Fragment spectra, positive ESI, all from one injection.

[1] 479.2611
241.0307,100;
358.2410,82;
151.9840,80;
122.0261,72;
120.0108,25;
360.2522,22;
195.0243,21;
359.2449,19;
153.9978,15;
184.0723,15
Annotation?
[M+H]+ of C22H42N2O5S2; probably CCCCCCCCCCCCCCCC(=O)NC(CSSCC(N)C(=O)O)C(=O)O or a near isomer. Likely class: Carboxylic acids and derivatives. Retention 6.9 min.
Peaks:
120.0108: C3H6NO2S+
122.0261: C3H8NO2S+
151.9840: C3H6NO2S2+
184.0723: C9H12O4+•
195.0243: C5H11N2O2S2+
358.2410: C19H36NO3S+
360.2522: C22H34NO3+
Candidates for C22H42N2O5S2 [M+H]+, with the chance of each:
CCCCCCCCCCCCCCCC(=O)NC(CSSCC(N)C(=O)O)C(=O)O: 0.75
none of these: 0.25

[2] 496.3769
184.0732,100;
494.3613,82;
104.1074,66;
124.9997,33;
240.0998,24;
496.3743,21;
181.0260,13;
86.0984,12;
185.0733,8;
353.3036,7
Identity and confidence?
Probably LPC O-17:0, C25H54NO6P, as [M+H]+. Retention 7.4 min.
Peaks:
104.1074: C5H14NO+
124.9997: C2H6O4P+
181.0260: C5H10O5P+
184.0732: C5H15NO4P+
240.0998: C8H19NO5P+
353.3036: C22H41O3+
496.3743: C25H55NO6P+ (precursor)

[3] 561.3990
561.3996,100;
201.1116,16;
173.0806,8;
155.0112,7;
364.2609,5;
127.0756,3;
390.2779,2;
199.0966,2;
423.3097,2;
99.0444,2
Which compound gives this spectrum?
Ion formula probably C28H58NaO9+. This ion alone may not settle the call. Retention 7.8 min.
Peaks:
99.0444: C5H7O2+
127.0756: C7H11O2+
173.0806: C8H13O4+
199.0966: C10H15O4+
201.1116: C10H17O4+
423.3097: C25H43O5+
561.3996: C28H58NaO9+ (precursor)

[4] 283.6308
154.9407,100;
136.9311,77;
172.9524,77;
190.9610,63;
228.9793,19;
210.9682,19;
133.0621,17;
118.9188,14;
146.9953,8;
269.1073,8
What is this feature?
Likely inorganic or metal-containing ion. Retention 6.9 min.

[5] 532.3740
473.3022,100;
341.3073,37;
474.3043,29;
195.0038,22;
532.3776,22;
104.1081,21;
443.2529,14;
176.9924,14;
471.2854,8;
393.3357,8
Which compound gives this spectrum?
Probably LPC O-18:0, C26H56NO6P, as [M+Na]+. Retention 7.8 min.
Peaks:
176.9924: C3H7NaO5P+
341.3073: C24H39N+•
473.3022: C23H47NaO6P+ (loss of C3H9N)
532.3776: C26H56NNaO6P+ (precursor)

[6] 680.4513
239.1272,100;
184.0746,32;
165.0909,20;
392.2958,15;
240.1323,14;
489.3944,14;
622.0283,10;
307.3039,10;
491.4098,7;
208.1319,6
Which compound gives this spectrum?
Ion formula probably C34H67NO10P+. Likely class: Glycerophospholipids. This scan alone may not settle the call. Retention 8.3 min.
Peaks:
165.0909: C10H13O2+
184.0746: C12H10NO+
208.1319: C12H18NO2+
239.1272: C13H19O4+
489.3944: C31H53O4+
491.4098: C31H55O4+

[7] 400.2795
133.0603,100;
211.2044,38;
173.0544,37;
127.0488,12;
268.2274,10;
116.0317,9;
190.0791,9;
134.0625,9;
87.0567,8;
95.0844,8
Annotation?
[M+H]+ of C20H37N3O5; a weak lead is CCCCCCCCCCCCCC(=O)NCC(=O)NC(CC(N)=O)C(=O)O or something close to it. Retention 6.6 min.
Peaks:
95.0844: C7H11+
133.0603: C4H9N2O3+
173.0544: C6H9N2O4+
268.2274: C16H30NO2+
Candidates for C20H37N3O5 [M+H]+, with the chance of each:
CCCCCCCCCCCCCC(=O)NCC(=O)NC(CC(N)=O)C(=O)O: 0.68
none of these: 0.32

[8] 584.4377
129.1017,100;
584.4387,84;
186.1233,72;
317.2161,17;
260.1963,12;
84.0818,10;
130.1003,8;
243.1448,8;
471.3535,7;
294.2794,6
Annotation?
Likely formula C30H57N5O6 ([M+H]+, ion C30H58N5O6+). Retention 6.4 min.
Peaks:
84.0818: C5H10N+
129.1017: C6H13N2O+
186.1233: C8H16N3O2+
243.1448: C10H19N4O3+
260.1963: C12H26N3O3+
294.2794: C19H36NO+
317.2161: C14H29N4O4+
471.3535: C24H47N4O5+
584.4387: C30H58N5O6+ (precursor)

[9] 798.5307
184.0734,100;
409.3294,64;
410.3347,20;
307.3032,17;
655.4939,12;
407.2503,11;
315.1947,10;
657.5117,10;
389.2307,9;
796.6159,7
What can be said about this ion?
Ion formula probably C43H77NO10P+. Retention 9.5 min.
Peaks:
184.0734: C5H15NO4P+
409.3294: C25H45O4+
657.5117: C41H69O6+

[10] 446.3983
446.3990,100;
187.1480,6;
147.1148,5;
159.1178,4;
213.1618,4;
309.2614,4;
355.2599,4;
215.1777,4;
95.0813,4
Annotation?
Ion formula probably C29H52NO2+. Retention 5.6 min.

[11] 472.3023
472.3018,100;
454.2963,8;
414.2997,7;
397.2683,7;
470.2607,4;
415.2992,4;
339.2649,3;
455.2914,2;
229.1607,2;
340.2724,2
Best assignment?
Ion formula C26H43NNaO5+; adduct and structure open. This ion alone may not settle the call. Retention 5.9 min.

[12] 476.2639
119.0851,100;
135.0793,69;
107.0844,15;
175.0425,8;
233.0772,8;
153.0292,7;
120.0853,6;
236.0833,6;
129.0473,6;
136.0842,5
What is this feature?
Ion formula probably C26H38NO7+. Retention 6.3 min.
Peaks:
107.0844: C8H11+
119.0851: C9H11+
135.0793: C9H11O+

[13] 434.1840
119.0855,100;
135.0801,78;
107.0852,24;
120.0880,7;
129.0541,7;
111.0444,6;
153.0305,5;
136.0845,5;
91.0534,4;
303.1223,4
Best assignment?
Small ions: 119.0855 C9H11+, 111.0444 C6H7O2+, 107.0852 C8H11+. Retention 6.3 min.

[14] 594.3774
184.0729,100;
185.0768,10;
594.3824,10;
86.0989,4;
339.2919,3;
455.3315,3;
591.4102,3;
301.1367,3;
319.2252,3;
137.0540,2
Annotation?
A weak lead: PC 21:1;O, C29H56NO9P, [M+H]+. Retention 7.4 min.
Peaks:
184.0729: C5H15NO4P+
594.3824: C29H57NO9P+ (precursor)

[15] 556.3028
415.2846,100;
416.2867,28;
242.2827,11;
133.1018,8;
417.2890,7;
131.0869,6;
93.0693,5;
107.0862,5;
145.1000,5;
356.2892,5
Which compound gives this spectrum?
Ion formula probably C28H47NO8P+. Retention 7.1 min.
Peaks:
93.0693: C7H9+
107.0862: C8H11+
133.1018: C10H13+
145.1000: C11H13+
242.2827: C16H36N+
415.2846: C26H39O4+

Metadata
Source given for the study: food metagenome
MS platform: maXis
Study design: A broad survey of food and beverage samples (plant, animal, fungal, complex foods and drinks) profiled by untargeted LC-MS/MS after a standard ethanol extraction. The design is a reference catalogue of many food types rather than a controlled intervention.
Material: Spleen_beef
Extract: ethanol-water (19:1)
Setting: solid material, frozen
Method: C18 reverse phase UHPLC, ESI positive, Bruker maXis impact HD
Study: GFOP - Food - Beverage - Data set 1
MassIVE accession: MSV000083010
